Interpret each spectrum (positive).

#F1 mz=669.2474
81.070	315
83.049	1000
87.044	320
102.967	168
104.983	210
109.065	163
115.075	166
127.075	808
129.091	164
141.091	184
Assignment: Fragments with one fitting formula: 141.091 C8H13O2+, 129.091 C7H13O2+, 127.075 C7H11O2+, 115.075 C6H11O2+, 109.065 C7H9O+, 87.044 C4H7O2+, 83.049 C5H7O+, 81.070 C6H9+. Retention 542 s.

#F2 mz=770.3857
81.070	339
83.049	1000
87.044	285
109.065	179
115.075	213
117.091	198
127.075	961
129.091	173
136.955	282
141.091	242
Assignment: Fragments with one fitting formula: 141.091 C8H13O2+, 127.075 C7H11O2+, 117.091 C6H13O2+, 115.075 C6H11O2+, 109.065 C7H9O+, 87.044 C4H7O2+, 83.049 C5H7O+, 81.070 C6H9+. Retention 545 s.

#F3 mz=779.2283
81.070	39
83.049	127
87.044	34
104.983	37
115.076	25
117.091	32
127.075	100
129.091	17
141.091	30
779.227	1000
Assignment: Fragments with one fitting formula: 141.091 C8H13O2+, 129.091 C7H13O2+, 127.075 C7H11O2+, 117.091 C6H13O2+, 115.076 C6H11O2+, 87.044 C4H7O2+, 83.049 C5H7O+, 81.070 C6H9+. Retention 556 s.

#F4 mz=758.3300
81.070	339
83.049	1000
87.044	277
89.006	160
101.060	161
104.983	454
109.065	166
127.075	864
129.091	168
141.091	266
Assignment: Fragments with one fitting formula: 141.091 C8H13O2+, 129.091 C7H13O2+, 127.075 C7H11O2+, 109.065 C7H9O+, 101.060 C5H9O2+, 87.044 C4H7O2+, 83.049 C5H7O+, 81.070 C6H9+. Tentative formulas, best first: C42H52N3O6S2+, score 0.11. Retention 567 s.

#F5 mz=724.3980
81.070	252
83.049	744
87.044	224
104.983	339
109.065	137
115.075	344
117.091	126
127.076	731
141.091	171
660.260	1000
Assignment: Fragments with one fitting formula: 141.091 C8H13O2+, 127.076 C7H11O2+, 117.091 C6H13O2+, 115.075 C6H11O2+, 109.065 C7H9O+, 87.044 C4H7O2+, 83.049 C5H7O+, 81.070 C6H9+. Retention 567 s.

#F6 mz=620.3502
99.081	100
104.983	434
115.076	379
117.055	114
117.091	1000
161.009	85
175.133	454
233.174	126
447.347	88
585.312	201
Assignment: Neutral losses: H2O + NH3 to 585.312. Fragments with one fitting formula: 117.091 C6H13O2+, 117.055 C5H9O3+, 115.076 C6H11O2+, 99.081 C6H11O+. Retention 577 s.

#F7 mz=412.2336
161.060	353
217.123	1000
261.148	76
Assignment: Peaks explained: 261.148 C16H21O3+, 217.123 C14H17O2+, 161.060 C10H9O2+. C21H34NO7+; most likely C21H30O7 as [M+NH4]+. No structure assigned. Retention 592 s.

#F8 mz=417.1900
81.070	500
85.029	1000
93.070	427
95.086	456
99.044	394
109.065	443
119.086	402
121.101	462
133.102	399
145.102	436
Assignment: Fragments with one fitting formula: 145.102 C11H13+, 121.101 C9H13+, 119.086 C9H11+, 109.065 C7H9O+, 95.086 C7H11+, 93.070 C7H9+, 85.029 C4H5O2+, 81.070 C6H9+. Tentative formulas, best first: C23H29O7+, score 0.26. Retention 593 s.

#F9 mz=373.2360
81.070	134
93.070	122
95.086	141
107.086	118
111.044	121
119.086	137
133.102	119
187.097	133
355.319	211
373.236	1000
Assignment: Fragments with one fitting formula: 133.102 C10H13+, 119.086 C9H11+, 111.044 C6H7O2+, 107.086 C8H11+, 95.086 C7H11+, 93.070 C7H9+, 81.070 C6H9+. Retention 610 s.

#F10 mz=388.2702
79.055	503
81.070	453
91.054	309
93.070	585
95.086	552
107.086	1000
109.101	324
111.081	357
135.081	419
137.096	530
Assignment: Fragments: 137.096 C9H13O+, 107.086 C8H11+, 95.086 C7H11+, 93.070 C7H9+. C20H38NO6+; most likely C20H34O6 as [M+NH4]+. No structure assigned. Retention 639 s.

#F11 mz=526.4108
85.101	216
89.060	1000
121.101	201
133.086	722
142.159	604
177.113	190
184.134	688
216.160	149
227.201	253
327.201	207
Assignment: Fragments: 227.201 C14H27O2+, 216.160 C11H22NO3+, 184.134 C10H18NO2+, 142.159 C9H20N+, 121.101 C9H13+, 85.101 C6H13+. Tentative composition C30H56NO6+. Retention 656 s.

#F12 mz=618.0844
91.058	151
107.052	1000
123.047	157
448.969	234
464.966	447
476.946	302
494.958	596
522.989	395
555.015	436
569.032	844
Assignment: Unassigned. Retention 663 s.

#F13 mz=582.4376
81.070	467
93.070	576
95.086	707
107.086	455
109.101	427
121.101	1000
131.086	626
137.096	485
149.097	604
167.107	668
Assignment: Assigned ions: 167.107 C10H15O2+, 131.086 C10H11+, 121.101 C9H13+, 95.086 C7H11+. Tentative composition C33H60NO7+. Retention 683 s.

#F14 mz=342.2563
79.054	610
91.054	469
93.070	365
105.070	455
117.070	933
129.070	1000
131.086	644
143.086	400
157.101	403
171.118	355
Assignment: Tentative composition C21H37KN+. This ion alone may not settle the call. Retention 695 s.

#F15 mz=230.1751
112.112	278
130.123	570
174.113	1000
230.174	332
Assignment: Neutral losses: C4H8 to 174.113. Main product ions: 174.113 C8H16NO3+, 130.123 C7H16NO+, 112.112 C7H14N+. Likely Icaridin, CCC(C)OC(=O)N1CCCCC1CCO (C12H23NO3, [M+H]+). Class: Piperidines. Retention 805 s.
Possible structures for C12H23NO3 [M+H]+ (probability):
  81% Icaridin, CCC(C)OC(=O)N1CCCCC1CCO
  19% not listed

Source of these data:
Source given for the study: environmental samples
Instrument: Q Exactive
Run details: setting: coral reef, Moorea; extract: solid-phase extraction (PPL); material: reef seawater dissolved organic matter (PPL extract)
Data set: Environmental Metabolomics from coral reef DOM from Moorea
